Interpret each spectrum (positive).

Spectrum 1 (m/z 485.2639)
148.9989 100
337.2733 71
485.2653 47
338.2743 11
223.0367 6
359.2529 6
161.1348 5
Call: Tentatively CCCCCC=CCC=CCCCCCCCC(=O)OCC(O)COP(=O)(O)OCC or a related isomer (C23H43O7P, [M+Na]+). Likely class: Glycerophospholipids. Estimated probability 0.52. Retention 446 s.
Peak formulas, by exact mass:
- 148.9989 = C2H7NaO4P+
- 223.0367 = C5H13NaO6P+
- 337.2733 = C19H38NaO3+ loss of C4H5O4P
- 485.2653 = C23H43NaO7P+ (precursor)
Structure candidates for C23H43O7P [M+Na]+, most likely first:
- CCCCCC=CCC=CCCCCCCCC(=O)OCC(O)COP(=O)(O)OCC 0.35
- CCCCCC=CCC=CCCCCCCCC(=O)OCC(O)COP(=O)(OC)OC (in silico) 0.07
- something else 0.58

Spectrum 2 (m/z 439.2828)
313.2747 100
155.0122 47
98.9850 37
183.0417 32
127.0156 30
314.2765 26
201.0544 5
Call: Tentatively CCCCCCCCCCCCCCCC(=O)OCC(O)COP(=O)(O)OCC or a related isomer (C21H43O7P, [M+H]+). Likely class: Glycerophospholipids. Estimated probability 0.69. Retention 470 s.
Peak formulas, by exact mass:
- 98.9850 = H4O4P+
- 127.0156 = C2H8O4P+
- 155.0122 = C3H8O5P+
- 201.0544 = C5H14O6P+
- 313.2747 = C19H37O3+ loss of C2H7O4P
Structure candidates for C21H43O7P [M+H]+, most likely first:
- CCCCCCCCCCCCCCCC(=O)OCC(O)COP(=O)(O)OCC 0.69
- CCCCCCCCCCCCCCCC(=O)OCC(O)COP(=O)(OC)OC 0.07
- something else 0.24

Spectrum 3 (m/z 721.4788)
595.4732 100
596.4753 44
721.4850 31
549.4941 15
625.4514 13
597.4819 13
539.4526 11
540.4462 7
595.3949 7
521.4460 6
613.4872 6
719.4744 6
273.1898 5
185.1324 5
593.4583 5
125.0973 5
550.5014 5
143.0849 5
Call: Best ion formula, uncertain: C41H70O8P+. Retention 539 s.

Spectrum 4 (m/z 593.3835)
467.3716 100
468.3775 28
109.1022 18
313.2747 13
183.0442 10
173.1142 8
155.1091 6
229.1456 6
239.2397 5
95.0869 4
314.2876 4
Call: Best ion formula, uncertain: C30H58O9P+. This ion alone may not settle the call. Retention 554 s.

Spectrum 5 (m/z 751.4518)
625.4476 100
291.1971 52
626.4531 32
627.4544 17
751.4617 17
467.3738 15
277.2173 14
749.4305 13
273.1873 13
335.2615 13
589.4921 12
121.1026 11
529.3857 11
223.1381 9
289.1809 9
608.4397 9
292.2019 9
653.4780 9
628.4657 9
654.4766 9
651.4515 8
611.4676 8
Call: Fragments with one fitting formula: 121.1026 C9H13+. No formula scored well. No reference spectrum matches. Retention 573 s.

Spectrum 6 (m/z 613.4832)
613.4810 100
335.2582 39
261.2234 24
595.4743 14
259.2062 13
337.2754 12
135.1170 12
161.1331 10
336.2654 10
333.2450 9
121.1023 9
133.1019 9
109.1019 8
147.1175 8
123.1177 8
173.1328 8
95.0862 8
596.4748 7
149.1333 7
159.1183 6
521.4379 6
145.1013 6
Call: Neutral losses: H2O to 595.4743. Fragments with one fitting formula: 173.1328 C13H17+, 161.1331 C12H17+, 159.1183 C12H15+, 149.1333 C11H17+, 147.1175 C11H15+, 135.1170 C10H15+, 133.1019 C10H13+, 123.1177 C9H15+, 121.1023 C9H13+, 109.1019 C8H13+, 95.0862 C7H11+. Candidate ion formulas, none certain: C37H66NaO5+ (96% of fragment height). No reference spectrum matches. Retention 574 s.

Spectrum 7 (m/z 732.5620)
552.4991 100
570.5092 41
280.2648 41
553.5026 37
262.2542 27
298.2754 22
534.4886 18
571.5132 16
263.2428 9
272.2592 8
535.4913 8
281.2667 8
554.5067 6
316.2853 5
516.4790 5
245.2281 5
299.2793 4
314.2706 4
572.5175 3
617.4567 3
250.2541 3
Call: The ion is C40H78NO10+. Retention 578 s.

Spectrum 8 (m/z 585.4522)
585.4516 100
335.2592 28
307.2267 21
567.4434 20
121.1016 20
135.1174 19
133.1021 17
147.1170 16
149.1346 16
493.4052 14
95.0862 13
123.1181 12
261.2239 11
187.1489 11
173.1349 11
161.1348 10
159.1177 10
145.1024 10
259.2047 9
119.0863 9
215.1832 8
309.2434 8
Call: Neutral losses: H2O to 567.4434. Fragments with one fitting formula: 159.1177 C12H15+, 145.1024 C11H13+, 135.1174 C10H15+, 133.1021 C10H13+, 123.1181 C9H15+, 121.1016 C9H13+, 119.0863 C9H11+, 95.0862 C7H11+. No formula scored well. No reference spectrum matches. Retention 586 s.

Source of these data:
Source given for the study: food metagenome
MS platform: maXis
Sample: material: food; method: C18 reverse phase, positive ESI, maXis Impact HD; extract: ethanol-water
Data set: GFOP - Food - Plate1-26;28
Tags: Food, Global FoodOmics, GFOP, Beverage
